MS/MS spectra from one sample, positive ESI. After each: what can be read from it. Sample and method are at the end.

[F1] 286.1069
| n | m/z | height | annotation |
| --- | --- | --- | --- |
| 1 | 268.096 | 100 | C16H14NO3+ (H2O lost) |
| 2 | 269.100 | 19 |  |
| 3 | 286.107 | 30 | C16H16NO4+ (precursor) |
Interpretation: Likely Coumarin 343, O=C(O)c1cc2cc3c4c(c2oc1=O)CCCN4CCC3 (C16H15NO4, [M+H]+). Confidence 0.82. Retention 4.7 min.
Chance of each structure for C16H15NO4 [M+H]+: Coumarin 343, O=C(O)c1cc2cc3c4c(c2oc1=O)CCCN4CCC3 (82%); other (18%)

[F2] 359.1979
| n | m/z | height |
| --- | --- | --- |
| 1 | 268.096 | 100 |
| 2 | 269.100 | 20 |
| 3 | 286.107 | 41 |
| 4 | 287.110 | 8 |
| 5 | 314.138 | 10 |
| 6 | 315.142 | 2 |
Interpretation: Tentative composition C20H27N2O4+. Much of the strong signal is not assigned to this ion. Retention 4.7 min.

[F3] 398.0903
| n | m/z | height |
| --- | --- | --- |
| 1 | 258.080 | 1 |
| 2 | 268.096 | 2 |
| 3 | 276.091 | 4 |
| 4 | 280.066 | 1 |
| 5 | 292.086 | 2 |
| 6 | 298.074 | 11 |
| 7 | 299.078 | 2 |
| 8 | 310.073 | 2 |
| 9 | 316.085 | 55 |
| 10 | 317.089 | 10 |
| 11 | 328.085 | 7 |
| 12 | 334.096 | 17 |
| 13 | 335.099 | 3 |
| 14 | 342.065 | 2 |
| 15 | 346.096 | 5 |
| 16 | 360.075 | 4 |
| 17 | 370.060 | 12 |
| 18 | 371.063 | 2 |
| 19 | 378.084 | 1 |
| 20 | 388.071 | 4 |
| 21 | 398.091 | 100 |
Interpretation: Neutral losses: C2H4 to 370.060. Ranked ion formulas (unconfirmed): C17H20NO8S+ (88% of fragment height). Assuming C17H20NO8S+: fragments: 370.060 C15H16NO8S+, 360.075 C14H18NO8S+, 342.065 C14H16NO7S+, 328.085 C14H18NO6S+, 316.085 C13H18NO6S+, 298.074 C13H16NO5S+. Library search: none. Retention 4.7 min.

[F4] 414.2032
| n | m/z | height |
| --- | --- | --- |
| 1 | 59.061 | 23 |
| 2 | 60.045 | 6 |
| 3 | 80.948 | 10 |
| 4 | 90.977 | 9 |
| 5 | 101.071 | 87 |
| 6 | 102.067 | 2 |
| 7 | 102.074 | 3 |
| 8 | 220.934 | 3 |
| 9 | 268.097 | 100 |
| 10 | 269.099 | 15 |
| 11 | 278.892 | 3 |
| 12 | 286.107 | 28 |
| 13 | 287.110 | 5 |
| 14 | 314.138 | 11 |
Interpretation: Formula: undetermined. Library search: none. Retention 4.8 min.

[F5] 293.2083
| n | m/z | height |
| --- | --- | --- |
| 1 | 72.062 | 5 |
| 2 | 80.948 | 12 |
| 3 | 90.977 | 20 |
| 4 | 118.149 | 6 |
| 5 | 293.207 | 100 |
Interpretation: Tentative composition C16H30NaO3+. Another ion of the same compound would help confirm this. Retention 4.8 min.

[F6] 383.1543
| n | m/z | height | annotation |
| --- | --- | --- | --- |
| 1 | 59.050 | 36 | C3H7O+ |
| 2 | 87.044 | 6 | C4H7O2+ |
| 3 | 105.034 | 6 | C7H5O+ |
| 4 | 124.087 | 66 | C6H10N3+ |
| 5 | 181.088 | 25 |  |
| 6 | 196.112 | 66 |  |
| 7 | 197.119 | 63 | C14H15N+• |
| 8 | 198.127 | 37 | C14H16N+ (C6H7N3O2S lost) |
| 9 | 200.107 | 34 | C13H14NO+ (C7H9N3OS lost) |
| 10 | 204.044 | 77 |  |
| 11 | 212.107 | 32 | C14H14NO+ (C6H9N3OS lost) |
| 12 | 260.074 | 7 | C14H14NO2S+ (C6H9N3 lost) |
| 13 | 383.154 | 100 | C20H23N4O2S+ (precursor) |
Interpretation: Ion C20H23N4O2S+, likely [M+H]+ of C20H22N4O2S; structure open. Class: Benzene and substituted derivatives. Confidence 0.74. Retention 4.8 min.

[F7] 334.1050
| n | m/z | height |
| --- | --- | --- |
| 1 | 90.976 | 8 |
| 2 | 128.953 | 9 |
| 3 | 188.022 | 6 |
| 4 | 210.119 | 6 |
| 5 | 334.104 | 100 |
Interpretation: Tentative composition C18H17NNaO4+. Another ion of the same compound would help confirm this. Retention 4.9 min.

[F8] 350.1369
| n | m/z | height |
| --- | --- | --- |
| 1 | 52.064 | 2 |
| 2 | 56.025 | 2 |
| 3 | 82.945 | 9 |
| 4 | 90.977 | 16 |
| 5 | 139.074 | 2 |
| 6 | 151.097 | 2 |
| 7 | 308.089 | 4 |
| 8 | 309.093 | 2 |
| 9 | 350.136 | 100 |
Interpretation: The ion is C19H21NNaO4+. Another ion of the same compound would help confirm this. Retention 5.0 min.

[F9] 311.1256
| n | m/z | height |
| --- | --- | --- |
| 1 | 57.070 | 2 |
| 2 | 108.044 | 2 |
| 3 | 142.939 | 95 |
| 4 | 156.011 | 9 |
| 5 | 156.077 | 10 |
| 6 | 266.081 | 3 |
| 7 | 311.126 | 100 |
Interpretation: Tentative composition C19H19O4+. This spectrum alone may not be enough to confirm it. Retention 5.1 min.

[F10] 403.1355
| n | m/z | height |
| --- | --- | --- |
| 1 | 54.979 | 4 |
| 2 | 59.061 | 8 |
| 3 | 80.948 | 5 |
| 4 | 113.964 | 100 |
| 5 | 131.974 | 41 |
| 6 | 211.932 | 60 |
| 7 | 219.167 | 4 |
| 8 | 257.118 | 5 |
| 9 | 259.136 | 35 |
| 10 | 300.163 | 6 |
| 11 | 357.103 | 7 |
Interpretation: Reads as iron adduct ion (FeC16H31N2O4S+). Confidence 0.83. Retention 5.1 min.

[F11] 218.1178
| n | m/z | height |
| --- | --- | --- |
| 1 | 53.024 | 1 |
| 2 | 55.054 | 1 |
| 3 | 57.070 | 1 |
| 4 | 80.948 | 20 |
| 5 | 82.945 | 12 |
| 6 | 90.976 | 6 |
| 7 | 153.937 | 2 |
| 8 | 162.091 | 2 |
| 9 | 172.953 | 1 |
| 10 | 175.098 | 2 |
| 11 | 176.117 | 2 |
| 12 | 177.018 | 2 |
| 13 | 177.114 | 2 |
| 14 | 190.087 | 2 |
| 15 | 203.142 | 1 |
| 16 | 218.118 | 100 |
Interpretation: Tentative composition C13H16NO2+. This spectrum alone may not be enough to confirm it. Retention 5.1 min.

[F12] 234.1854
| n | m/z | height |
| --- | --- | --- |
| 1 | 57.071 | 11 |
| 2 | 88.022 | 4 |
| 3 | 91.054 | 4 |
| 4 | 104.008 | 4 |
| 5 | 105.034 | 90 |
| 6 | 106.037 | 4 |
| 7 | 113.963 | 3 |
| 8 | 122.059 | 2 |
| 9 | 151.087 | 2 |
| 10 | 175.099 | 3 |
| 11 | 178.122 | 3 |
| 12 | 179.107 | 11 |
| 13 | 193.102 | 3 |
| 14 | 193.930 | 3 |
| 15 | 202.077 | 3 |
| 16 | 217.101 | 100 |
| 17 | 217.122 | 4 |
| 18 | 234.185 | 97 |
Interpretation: Tentative composition C15H24NO+. Retention 5.1 min.

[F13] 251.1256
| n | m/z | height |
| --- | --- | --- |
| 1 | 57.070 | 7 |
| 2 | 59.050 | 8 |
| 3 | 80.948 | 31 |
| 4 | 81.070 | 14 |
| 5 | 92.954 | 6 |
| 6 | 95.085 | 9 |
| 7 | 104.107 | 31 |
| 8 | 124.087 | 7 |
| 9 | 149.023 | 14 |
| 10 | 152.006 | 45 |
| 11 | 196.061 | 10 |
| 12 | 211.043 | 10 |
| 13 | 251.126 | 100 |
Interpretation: Tentative composition C12H20NaO4+. A better scan would help confirm this. Much of the strong signal is not assigned to this ion. Retention 5.1 min.

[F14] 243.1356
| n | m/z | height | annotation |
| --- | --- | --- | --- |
| 1 | 54.000 | 2 |  |
| 2 | 57.070 | 26 | C4H9+ (C10H11NaO2 lost) |
| 3 | 71.086 | 17 | C5H11+ (C9H9NaO2 lost) |
| 4 | 85.101 | 5 | C6H13+ (C8H7NaO2 lost) |
| 5 | 90.976 | 3 |  |
| 6 | 105.033 | 2 | C7H5O+ (C7H15NaO lost) |
| 7 | 107.967 | 10 |  |
| 8 | 109.101 | 3 | C8H13+ (C6H7NaO2 lost) |
| 9 | 131.974 | 5 |  |
| 10 | 159.969 | 6 |  |
| 11 | 166.094 | 2 |  |
| 12 | 177.980 | 5 |  |
| 13 | 204.115 | 3 |  |
| 14 | 238.957 | 2 |  |
| 15 | 240.219 | 2 |  |
| 16 | 243.136 | 100 | C14H20NaO2+ (precursor) |
Interpretation: Likely 2,6-Di-tert-butyl-1,4-benzoquinone, CC(C)(C)C1=CC(=O)C=C(C(C)(C)C)C1=O (C14H20O2, [M+Na]+). Class: Prenol lipids. Another ion of the same compound would help confirm this. Confidence 0.75. Retention 5.2 min.

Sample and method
Sample origin: Mus musculus
Mass spectrometer: Q Exactive
Study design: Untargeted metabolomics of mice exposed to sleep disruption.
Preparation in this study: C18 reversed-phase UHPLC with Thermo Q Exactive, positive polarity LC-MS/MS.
Run type: standard
Strain: C57BL/6N
Material: standard mix
Method: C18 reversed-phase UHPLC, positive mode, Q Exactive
Project: ONR MouseStudy
MassIVE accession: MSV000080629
